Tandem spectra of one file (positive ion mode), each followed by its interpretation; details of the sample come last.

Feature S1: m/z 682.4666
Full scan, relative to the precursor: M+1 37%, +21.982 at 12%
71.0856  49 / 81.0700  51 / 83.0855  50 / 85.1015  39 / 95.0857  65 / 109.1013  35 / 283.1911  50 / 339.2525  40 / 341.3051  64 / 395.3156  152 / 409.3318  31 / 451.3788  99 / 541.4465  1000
Precursor loses C2H8NO4P to 541.4465. Candidate ion formulas, none certain: C34H69NO10P+ (score 0.73, explains 97%). Under C34H69NO10P+: peaks explained: 541.4465 C32H61O6+, 451.3788 C28H51O4+, 395.3156 C24H43O4+, 95.0857 C7H11+. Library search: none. Retention 197 s. Energy setting: 30.

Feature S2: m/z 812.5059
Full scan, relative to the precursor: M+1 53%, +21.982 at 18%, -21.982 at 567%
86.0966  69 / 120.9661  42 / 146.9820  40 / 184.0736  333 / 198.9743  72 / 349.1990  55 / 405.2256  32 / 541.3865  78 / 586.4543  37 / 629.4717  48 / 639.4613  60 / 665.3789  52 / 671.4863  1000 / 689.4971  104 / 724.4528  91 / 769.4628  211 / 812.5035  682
Precursor loses C2H8NO4P to 671.4863. Best ion formula, uncertain: C41H76NNaO11P+. This ion alone may not settle the call. Estimated probability 0.71. Retention 217 s. Energy setting: 30.

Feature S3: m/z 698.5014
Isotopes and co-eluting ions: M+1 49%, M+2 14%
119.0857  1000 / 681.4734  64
Peaks explained: 681.4734 C42H65O7+, 119.0857 C9H11+. Likely formula C42H64O7 ([M+NH4]+, ion C42H68NO7+). Estimated probability 0.71. Retention 283 s. Energy setting: 30.
Candidates for C42H64O7 [M+NH4]+, with the chance of each: 0.33 CCCCCCCCCCCCCCCCCC(=O)OCC(O)C1OC(c2ccc(C)c(C)c2)OC2COC(c3ccc(C)c(C)c3)OC21; 0.67 other

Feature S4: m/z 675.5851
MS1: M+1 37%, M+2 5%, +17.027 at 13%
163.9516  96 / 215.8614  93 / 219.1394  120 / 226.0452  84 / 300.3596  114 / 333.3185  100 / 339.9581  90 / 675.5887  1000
Best ion formula, uncertain: C45H80KO+. This ion alone may not settle the call. Retention 527 s. Energy setting: 30.

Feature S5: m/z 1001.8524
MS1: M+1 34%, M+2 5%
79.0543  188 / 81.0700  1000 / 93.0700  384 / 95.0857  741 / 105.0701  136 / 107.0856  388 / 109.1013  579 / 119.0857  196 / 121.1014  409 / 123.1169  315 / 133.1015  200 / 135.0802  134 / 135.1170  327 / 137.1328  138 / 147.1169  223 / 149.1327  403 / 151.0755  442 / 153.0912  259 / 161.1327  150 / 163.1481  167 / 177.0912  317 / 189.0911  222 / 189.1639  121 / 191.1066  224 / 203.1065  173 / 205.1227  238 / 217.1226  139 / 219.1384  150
Low-mass fragments fit 151.0755 C9H11O2+, 149.1327 C11H17+, 109.1013 C8H13+, 95.0857 C7H11+, 81.0700 C6H9+. Formula: undetermined. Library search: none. Retention 619 s. Energy setting: 30.

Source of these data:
Species: Arabidopsis thaliana
Mass spectrometer: Thermo Q Exactive HF hybrid Orbitrap
Material: plant tissue
Method: lipidomics, CSH C18, positive mode
Title: Arabidopsis Nit1 knockout metabolomics
